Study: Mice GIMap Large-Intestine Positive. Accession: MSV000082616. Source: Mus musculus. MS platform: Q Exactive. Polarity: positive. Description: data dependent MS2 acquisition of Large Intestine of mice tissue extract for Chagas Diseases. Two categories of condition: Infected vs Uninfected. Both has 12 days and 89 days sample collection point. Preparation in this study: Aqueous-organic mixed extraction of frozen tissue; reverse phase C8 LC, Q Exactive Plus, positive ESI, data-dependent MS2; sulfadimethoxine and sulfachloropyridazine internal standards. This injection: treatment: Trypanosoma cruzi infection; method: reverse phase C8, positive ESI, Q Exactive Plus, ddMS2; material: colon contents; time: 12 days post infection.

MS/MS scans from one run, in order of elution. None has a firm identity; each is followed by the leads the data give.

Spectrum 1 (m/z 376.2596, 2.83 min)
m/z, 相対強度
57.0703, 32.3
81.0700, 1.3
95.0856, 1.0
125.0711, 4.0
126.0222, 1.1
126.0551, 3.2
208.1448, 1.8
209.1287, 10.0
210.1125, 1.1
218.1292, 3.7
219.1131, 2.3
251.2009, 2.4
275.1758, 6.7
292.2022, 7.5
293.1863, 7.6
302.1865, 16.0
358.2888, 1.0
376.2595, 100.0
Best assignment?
Likely CC(C)(C)C(=O)Nc1cc(NC(=O)C(C)(C)C)cc(NC(=O)C(C)(C)C)c1 (C21H33N3O3, [M+H]+).
Candidates for C21H33N3O3 [M+H]+, with the chance of each: 0.75 CC(C)(C)C(=O)Nc1cc(NC(=O)C(C)(C)C)cc(NC(=O)C(C)(C)C)c1; 0.25 not listed
Peak formulas, by exact mass: m/z 376.2595 C21H34N3O3+ precursor; m/z 302.1865 C17H24N3O2+; m/z 293.1863 C16H25N2O3+; m/z 292.2022 C16H26N3O2+ (*Nc1cc(NC(=O)C(C)(C)C)cc(NC(=O)C(C)(C)C)c1); m/z 275.1758 C16H23N2O2+ (*c1cc(NC(=O)C(C)(C)C)cc(NC(=O)C(C)(C)C)c1); m/z 251.2009 C16H27O2+; m/z 219.1131 C12H15N2O2+; m/z 218.1292 C12H16N3O+; m/z 209.1287 C11H17N2O2+; m/z 208.1448 C11H18N3O+; m/z 126.0551 C6H8NO2+; m/z 125.0711 C6H9N2O+; m/z 81.0700 C6H9+; m/z 57.0703 C4H9+ (*C(C)(C)C)

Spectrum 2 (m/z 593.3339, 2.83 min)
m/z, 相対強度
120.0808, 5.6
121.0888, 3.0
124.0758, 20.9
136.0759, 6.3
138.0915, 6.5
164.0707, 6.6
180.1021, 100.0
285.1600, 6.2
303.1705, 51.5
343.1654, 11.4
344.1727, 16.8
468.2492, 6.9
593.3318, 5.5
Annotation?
Likely Urobilinogen, CCC1=C(C)C(Cc2[nH]c(Cc3[nH]c(CC4NC(=O)C(C)=C4CC)c(C)c3CCC(=O)O)c(CCC(=O)O)c2C)NC1=O (C33H44N4O6, [M+H]+).
Candidates for C33H44N4O6 [M+H]+, with the chance of each: 0.71 Urobilinogen, CCC1=C(C)C(Cc2[nH]c(Cc3[nH]c(CC4NC(=O)C(C)=C4CC)c(C)c3CCC(=O)O)c(CCC(=O)O)c2C)NC1=O; 0.06 CCC1=C(C)C(Cc2[nH]c(Cc3[nH]c(CC4NC(=O)C(CC)=C4C)c(C)c3CCC(=O)O)c(CCC(=O)O)c2C)NC1=O; 0.23 not listed
Peak formulas, by exact mass: m/z 593.3318 C33H45N4O6+ precursor; m/z 468.2492 C26H34N3O5+; m/z 344.1727 C19H24N2O4+•; m/z 343.1654 C19H23N2O4+; m/z 303.1705 C17H23N2O3+; m/z 285.1600 C17H21N2O2+; m/z 180.1021 C10H14NO2+; m/z 164.0707 C9H10NO2+; m/z 138.0915 C8H12NO+; m/z 136.0759 C8H10NO+; m/z 124.0758 C7H10NO+; m/z 120.0808 C8H10N+

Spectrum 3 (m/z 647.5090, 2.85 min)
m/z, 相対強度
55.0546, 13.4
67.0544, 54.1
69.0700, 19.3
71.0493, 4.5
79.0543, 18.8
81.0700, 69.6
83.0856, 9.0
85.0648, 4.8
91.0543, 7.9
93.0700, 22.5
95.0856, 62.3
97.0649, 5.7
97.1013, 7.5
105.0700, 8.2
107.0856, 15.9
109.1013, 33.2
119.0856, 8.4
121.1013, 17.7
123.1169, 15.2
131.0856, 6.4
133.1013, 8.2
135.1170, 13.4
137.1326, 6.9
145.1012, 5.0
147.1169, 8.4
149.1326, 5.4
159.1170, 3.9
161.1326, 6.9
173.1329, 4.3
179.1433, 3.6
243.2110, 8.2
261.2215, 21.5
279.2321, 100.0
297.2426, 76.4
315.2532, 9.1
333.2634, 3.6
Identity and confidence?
Tentative formulas, best first: C36H71O9+ (100% of fragment height). The first would be C36H70O9 as [M+H]+. Under C36H71O9+: main product ions: 315.2532 C18H35O4+, 297.2426 C18H33O3+, 279.2321 C18H31O2+, 261.2215 C18H29O+, 243.2110 C18H27+, 173.1329 C13H17+, 161.1326 C12H17+, 149.1326 C11H17+, 147.1169 C11H15+, 145.1012 C11H13+, 137.1326 C10H17+, 135.1170 C10H15+, 133.1013 C10H13+, 131.0856 C10H11+, 123.1169 C9H15+, 121.1013 C9H13+, 119.0856 C9H11+, 109.1013 C8H13+, 107.0856 C8H11+, 105.0700 C8H9+, 97.1013 C7H13+, 97.0649 C6H9O+, 95.0856 C7H11+, 93.0700 C7H9+, 91.0543 C7H7+, 85.0648 C5H9O+, 83.0856 C6H11+, 81.0700 C6H9+, 79.0543 C6H7+, 71.0493 C4H7O+, 69.0700 C5H9+, 67.0544 C5H7+, 55.0546 C4H7+.

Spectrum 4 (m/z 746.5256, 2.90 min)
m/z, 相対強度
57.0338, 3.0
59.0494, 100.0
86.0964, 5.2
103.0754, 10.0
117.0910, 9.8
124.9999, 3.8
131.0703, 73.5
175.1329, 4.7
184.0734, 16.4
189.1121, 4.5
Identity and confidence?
C36H76NO14+; most likely C36H72O14 as [M+NH4]+. No structure assigned. Class: Organooxygen compounds.
Candidates for C36H72O14 [M+NH4]+, with the chance of each: 0.07 CC(O)COC(C)COC(C)COC(C)COC(C)COC(C)COC(C)COC(C)COC(C)COC(C)COC(C)COCCC(=O)O; 0.05 CC(O)COC(C)COC(C)COC(C)COC(C)COC(C)COC(C)COC(C)COC(C)COC(C)COC(C)COC(C)C(=O)O (in silico); 0.88 not listed
Peak formulas, by exact mass: m/z 189.1121 C9H17O4+; m/z 184.0734 C9H12O4+•; m/z 175.1329 C9H19O3+; m/z 131.0703 C6H11O3+; m/z 117.0910 C6H13O2+; m/z 103.0754 C5H11O2+; m/z 59.0494 C3H7O+

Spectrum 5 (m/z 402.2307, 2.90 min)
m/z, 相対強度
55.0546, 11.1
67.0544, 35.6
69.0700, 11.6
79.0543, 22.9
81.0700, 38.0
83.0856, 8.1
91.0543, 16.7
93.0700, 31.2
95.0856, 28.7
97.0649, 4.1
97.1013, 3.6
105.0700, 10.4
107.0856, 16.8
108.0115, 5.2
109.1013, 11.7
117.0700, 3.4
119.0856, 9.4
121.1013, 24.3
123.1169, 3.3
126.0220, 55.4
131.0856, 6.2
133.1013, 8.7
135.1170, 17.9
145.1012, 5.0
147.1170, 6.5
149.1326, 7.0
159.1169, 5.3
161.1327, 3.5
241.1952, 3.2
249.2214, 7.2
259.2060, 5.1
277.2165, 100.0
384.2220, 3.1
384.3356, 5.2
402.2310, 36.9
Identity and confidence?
Tentatively the lipid FA 18:3;O amide of taurine (C20H35NO5S, [M+H]+).
Peak formulas, by exact mass: m/z 402.2310 C20H36NO5S+ precursor; m/z 277.2165 C18H29O2+; m/z 259.2060 C18H27O+; m/z 249.2214 C17H29O+; m/z 159.1169 C12H15+; m/z 149.1326 C11H17+; m/z 147.1170 C11H15+; m/z 145.1012 C11H13+; m/z 135.1170 C10H15+; m/z 133.1013 C10H13+; m/z 131.0856 C10H11+; m/z 126.0220 C2H8NO3S+; m/z 121.1013 C9H13+; m/z 119.0856 C9H11+; m/z 109.1013 C8H13+; m/z 108.0115 C2H6NO2S+; m/z 107.0856 C8H11+; m/z 105.0700 C8H9+; m/z 97.0649 C6H9O+; m/z 95.0856 C7H11+; m/z 93.0700 C7H9+; m/z 91.0543 C7H7+; m/z 83.0856 C6H11+; m/z 81.0700 C6H9+; m/z 79.0543 C6H7+; m/z 69.0700 C5H9+; m/z 67.0544 C5H7+; m/z 55.0546 C4H7+

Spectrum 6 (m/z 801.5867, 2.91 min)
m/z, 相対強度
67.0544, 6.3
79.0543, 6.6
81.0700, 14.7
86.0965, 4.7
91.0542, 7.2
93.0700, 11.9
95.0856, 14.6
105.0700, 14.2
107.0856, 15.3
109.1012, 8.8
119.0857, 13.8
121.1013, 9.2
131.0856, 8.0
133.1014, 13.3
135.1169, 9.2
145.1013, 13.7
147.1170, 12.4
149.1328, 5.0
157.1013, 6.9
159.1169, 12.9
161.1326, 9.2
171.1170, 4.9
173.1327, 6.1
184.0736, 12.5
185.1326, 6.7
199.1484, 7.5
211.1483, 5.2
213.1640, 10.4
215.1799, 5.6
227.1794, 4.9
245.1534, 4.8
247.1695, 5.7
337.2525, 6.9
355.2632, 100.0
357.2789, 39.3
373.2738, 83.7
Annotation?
Small ions: 173.1327 C13H17+, 161.1326 C12H17+, 159.1169 C12H15+, 157.1013 C12H13+, 147.1170 C11H15+, 145.1013 C11H13+, 135.1169 C10H15+, 133.1014 C10H13+, 131.0856 C10H11+, 121.1013 C9H13+, 119.0857 C9H11+, 109.1012 C8H13+, 107.0856 C8H11+, 105.0700 C8H9+, 95.0856 C7H11+, 93.0700 C7H9+, 91.0542 C7H7+, 81.0700 C6H9+, 79.0543 C6H7+, 67.0544 C5H7+.

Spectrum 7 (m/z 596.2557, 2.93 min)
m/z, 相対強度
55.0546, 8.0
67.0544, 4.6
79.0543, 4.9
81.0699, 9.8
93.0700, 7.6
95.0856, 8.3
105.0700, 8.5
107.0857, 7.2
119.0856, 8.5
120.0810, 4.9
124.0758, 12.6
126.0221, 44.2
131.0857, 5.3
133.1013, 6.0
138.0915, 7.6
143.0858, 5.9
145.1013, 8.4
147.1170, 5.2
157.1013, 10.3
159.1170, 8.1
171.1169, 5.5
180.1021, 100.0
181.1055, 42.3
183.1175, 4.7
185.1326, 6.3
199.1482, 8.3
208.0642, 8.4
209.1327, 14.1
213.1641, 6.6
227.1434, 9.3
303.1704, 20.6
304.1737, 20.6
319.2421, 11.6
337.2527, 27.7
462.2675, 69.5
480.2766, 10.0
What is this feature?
[M+H]+ of C26H45NO10S2; a weak lead is 3-Sulfocholyltaurine, CC(CCC(=O)NCCS(=O)(=O)O)C1CCC2C3C(O)CC4CC(OS(=O)(=O)O)CCC4(C)C3CC(O)C12C or something close to it. Class: Steroids and steroid derivatives.
Candidates for C26H45NO10S2 [M+H]+, with the chance of each: 0.16 3-Sulfocholyltaurine, CC(CCC(=O)NCCS(=O)(=O)O)C1CCC2C3C(O)CC4CC(OS(=O)(=O)O)CCC4(C)C3CC(O)C12C; 0.10 CC(CCC(=O)NCCS(=O)(=O)O)C1CCC2C3C(OS(=O)(=O)O)CC4CC(O)CCC4(C)C3CC(O)C12C; 0.04 CC(CCC(=O)NCCS(=O)(=O)O)C1CCC2C3C(OS(=O)(=O)O)C(O)C4CC(O)CCC4(C)C3CCC12C; 0.70 not listed
Peak formulas, by exact mass: m/z 337.2527 C24H33O+; m/z 319.2421 C24H31+; m/z 304.1737 C18H26NOS+; m/z 227.1434 C16H19O+; m/z 213.1641 C16H21+; m/z 209.1327 C16H17+; m/z 208.0642 C7H14NO4S+; m/z 199.1482 C15H19+; m/z 185.1326 C14H17+; m/z 183.1175 C14H15+; m/z 180.1021 C10H14NO2+; m/z 171.1169 C13H15+; m/z 159.1170 C12H15+; m/z 157.1013 C12H13+; m/z 147.1170 C11H15+; m/z 145.1013 C11H13+; m/z 143.0858 C11H11+; m/z 138.0915 C8H12NO+; m/z 133.1013 C10H13+; m/z 131.0857 C10H11+; m/z 126.0221 C2H8NO3S+; m/z 124.0758 C7H10NO+; m/z 120.0810 C8H10N+; m/z 119.0856 C9H11+; m/z 107.0857 C8H11+; m/z 105.0700 C8H9+; m/z 95.0856 C7H11+; m/z 93.0700 C7H9+; m/z 81.0699 C6H9+; m/z 79.0543 C6H7+; m/z 67.0544 C5H7+; m/z 55.0546 C4H7+

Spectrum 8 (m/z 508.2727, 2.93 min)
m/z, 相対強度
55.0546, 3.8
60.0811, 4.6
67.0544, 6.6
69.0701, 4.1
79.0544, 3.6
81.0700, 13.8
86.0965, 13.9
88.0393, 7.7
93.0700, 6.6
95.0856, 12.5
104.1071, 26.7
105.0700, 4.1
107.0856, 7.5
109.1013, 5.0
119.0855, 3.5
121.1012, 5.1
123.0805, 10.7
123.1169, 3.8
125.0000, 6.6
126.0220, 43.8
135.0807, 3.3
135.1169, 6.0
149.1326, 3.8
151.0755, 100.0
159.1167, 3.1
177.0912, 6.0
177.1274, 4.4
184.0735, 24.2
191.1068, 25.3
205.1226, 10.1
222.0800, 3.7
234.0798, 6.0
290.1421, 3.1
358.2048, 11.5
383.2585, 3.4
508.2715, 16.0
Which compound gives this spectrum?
C27H42NO6S+; most likely C27H41NO6S as [M+H]+. No structure assigned. A better scan would help confirm this.
Candidates for C27H41NO6S [M+H]+, with the chance of each: 0.17 CC(=CCCC1(C)CCc2cc(O)c(C)c(C)c2O1)CCC=C(C)CCC(=O)NCCS(=O)(=O)O (in silico); 0.83 not listed
Peak formulas, by exact mass: m/z 508.2715 C27H42NO6S+ precursor; m/z 358.2048 C18H32NO4S+; m/z 234.0798 C9H16NO4S+; m/z 205.1226 C13H17O2+; m/z 191.1068 C12H15O2+; m/z 184.0735 C9H12O4+•; m/z 177.1274 C12H17O+; m/z 177.0912 C11H13O2+; m/z 151.0755 C9H11O2+; m/z 135.1169 C10H15+; m/z 126.0220 C2H8NO3S+; m/z 123.0805 C8H11O+; m/z 121.1012 C9H13+; m/z 109.1013 C8H13+; m/z 107.0856 C8H11+; m/z 105.0700 C8H9+; m/z 104.1071 C5H14NO+; m/z 95.0856 C7H11+; m/z 93.0700 C7H9+; m/z 88.0393 C3H6NO2+; m/z 86.0965 C5H12N+; m/z 81.0700 C6H9+; m/z 69.0701 C5H9+; m/z 67.0544 C5H7+; m/z 60.0811 C3H10N+

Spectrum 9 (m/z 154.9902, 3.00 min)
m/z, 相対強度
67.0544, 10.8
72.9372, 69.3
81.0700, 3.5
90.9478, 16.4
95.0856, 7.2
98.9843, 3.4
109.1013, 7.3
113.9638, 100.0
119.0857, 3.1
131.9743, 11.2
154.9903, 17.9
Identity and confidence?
Likely inorganic or metal-containing ion.

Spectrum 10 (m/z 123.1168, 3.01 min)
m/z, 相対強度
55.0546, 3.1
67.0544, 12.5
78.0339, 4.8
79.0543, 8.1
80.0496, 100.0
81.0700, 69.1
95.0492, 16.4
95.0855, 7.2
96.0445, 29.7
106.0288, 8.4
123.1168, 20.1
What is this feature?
Ion formula C9H15+; adduct and structure open. A better scan would help confirm this.

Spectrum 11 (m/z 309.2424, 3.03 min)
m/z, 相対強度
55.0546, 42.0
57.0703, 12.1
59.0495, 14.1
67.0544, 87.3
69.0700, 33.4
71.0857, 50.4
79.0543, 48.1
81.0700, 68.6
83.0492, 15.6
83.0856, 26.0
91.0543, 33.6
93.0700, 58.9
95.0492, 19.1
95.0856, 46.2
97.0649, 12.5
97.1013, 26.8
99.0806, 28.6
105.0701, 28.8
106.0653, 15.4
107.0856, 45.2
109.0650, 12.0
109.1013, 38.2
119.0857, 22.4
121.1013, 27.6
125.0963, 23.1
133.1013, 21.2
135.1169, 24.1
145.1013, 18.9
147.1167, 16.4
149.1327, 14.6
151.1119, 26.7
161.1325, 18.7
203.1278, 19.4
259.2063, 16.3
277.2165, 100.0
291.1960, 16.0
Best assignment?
Tentatively the lipid FA 18:3;O methyl ester (C19H32O3, [M+H]+).
Peak formulas, by exact mass: m/z 277.2165 C18H29O2+; m/z 259.2063 C18H27O+; m/z 161.1325 C12H17+; m/z 151.1119 C10H15O+; m/z 149.1327 C11H17+; m/z 147.1167 C11H15+; m/z 145.1013 C11H13+; m/z 135.1169 C10H15+; m/z 133.1013 C10H13+; m/z 125.0963 C8H13O+; m/z 121.1013 C9H13+; m/z 119.0857 C9H11+; m/z 109.1013 C8H13+; m/z 109.0650 C7H9O+; m/z 107.0856 C8H11+; m/z 105.0701 C8H9+; m/z 99.0806 C6H11O+; m/z 97.1013 C7H13+; m/z 97.0649 C6H9O+; m/z 95.0856 C7H11+; m/z 95.0492 C6H7O+; m/z 93.0700 C7H9+; m/z 91.0543 C7H7+; m/z 83.0856 C6H11+; m/z 83.0492 C5H7O+; m/z 81.0700 C6H9+; m/z 79.0543 C6H7+; m/z 71.0857 C5H11+; m/z 69.0700 C5H9+; m/z 67.0544 C5H7+; m/z 59.0495 C3H7O+; m/z 57.0703 C4H9+; m/z 55.0546 C4H7+

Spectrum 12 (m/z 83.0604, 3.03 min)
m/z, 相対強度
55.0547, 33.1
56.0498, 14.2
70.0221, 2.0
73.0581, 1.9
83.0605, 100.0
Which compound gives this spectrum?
C4H7N2+; most likely C4H6N2 as [M+H]+. No structure assigned.

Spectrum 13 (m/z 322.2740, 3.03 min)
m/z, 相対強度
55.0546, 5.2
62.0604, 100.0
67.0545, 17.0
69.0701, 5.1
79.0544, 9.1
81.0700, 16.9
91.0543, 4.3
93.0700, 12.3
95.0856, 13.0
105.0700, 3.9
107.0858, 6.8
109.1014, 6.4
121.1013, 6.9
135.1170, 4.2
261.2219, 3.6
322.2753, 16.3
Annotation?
Tentatively the lipid NAE 18:3 (C20H35NO2, [M+H]+).
Peak formulas, by exact mass: m/z 322.2753 C20H36NO2+ precursor; m/z 135.1170 C10H15+; m/z 121.1013 C9H13+; m/z 109.1014 C8H13+; m/z 107.0858 C8H11+; m/z 95.0856 C7H11+; m/z 93.0700 C7H9+; m/z 91.0543 C7H7+; m/z 81.0700 C6H9+; m/z 79.0544 C6H7+; m/z 69.0701 C5H9+; m/z 67.0545 C5H7+; m/z 62.0604 C2H8NO+; m/z 55.0546 C4H7+

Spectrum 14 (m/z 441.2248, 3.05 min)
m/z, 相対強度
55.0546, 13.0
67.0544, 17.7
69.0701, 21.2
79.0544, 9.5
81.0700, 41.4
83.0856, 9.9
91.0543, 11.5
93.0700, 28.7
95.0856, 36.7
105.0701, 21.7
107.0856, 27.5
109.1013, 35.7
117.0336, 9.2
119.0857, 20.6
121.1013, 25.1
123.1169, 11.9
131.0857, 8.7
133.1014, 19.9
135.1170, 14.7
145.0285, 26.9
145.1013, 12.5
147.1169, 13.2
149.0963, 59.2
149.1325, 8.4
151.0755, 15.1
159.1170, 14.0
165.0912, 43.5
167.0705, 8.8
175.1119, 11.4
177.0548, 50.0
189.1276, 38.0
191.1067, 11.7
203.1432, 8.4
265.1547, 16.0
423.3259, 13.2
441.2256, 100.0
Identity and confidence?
C24H34NaO6+; most likely C24H34O6 as [M+Na]+. No structure assigned. This ion alone may not settle the call.
Peak formulas, by exact mass: m/z 441.2256 C24H34NaO6+ precursor; m/z 203.1432 C14H19O+; m/z 191.1067 C12H15O2+; m/z 189.1276 C13H17O+; m/z 177.0548 C10H9O3+; m/z 175.1119 C12H15O+; m/z 167.0705 C9H11O3+; m/z 165.0912 C10H13O2+; m/z 159.1170 C12H15+; m/z 151.0755 C9H11O2+; m/z 149.1325 C11H17+; m/z 149.0963 C10H13O+; m/z 147.1169 C11H15+; m/z 145.1013 C11H13+; m/z 145.0285 C9H5O2+; m/z 135.1170 C10H15+; m/z 133.1014 C10H13+; m/z 131.0857 C10H11+; m/z 123.1169 C9H15+; m/z 121.1013 C9H13+; m/z 119.0857 C9H11+; m/z 117.0336 C8H5O+; m/z 109.1013 C8H13+; m/z 107.0856 C8H11+; m/z 105.0701 C8H9+; m/z 95.0856 C7H11+; m/z 93.0700 C7H9+; m/z 91.0543 C7H7+; m/z 83.0856 C6H11+; m/z 81.0700 C6H9+; m/z 79.0544 C6H7+; m/z 69.0701 C5H9+; m/z 67.0544 C5H7+; m/z 55.0546 C4H7+

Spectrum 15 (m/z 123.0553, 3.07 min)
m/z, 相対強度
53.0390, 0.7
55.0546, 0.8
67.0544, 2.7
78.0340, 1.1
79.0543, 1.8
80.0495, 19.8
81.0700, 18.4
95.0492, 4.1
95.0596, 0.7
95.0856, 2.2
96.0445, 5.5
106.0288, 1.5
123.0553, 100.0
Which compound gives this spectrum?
[M+H]+ of C6H6N2O; a weak lead is Nicotinamide, NC(=O)c1cccnc1 or something close to it.
Candidates for C6H6N2O [M+H]+, with the chance of each: 0.40 Nicotinamide, NC(=O)c1cccnc1; 0.60 not listed
Peak formulas, by exact mass: m/z 123.0553 C6H7N2O+ precursor; m/z 106.0288 C6H4NO+; m/z 96.0445 C5H6NO+; m/z 80.0495 C5H6N+; m/z 78.0340 C5H4N+; m/z 67.0544 C5H7+; m/z 55.0546 C4H7+
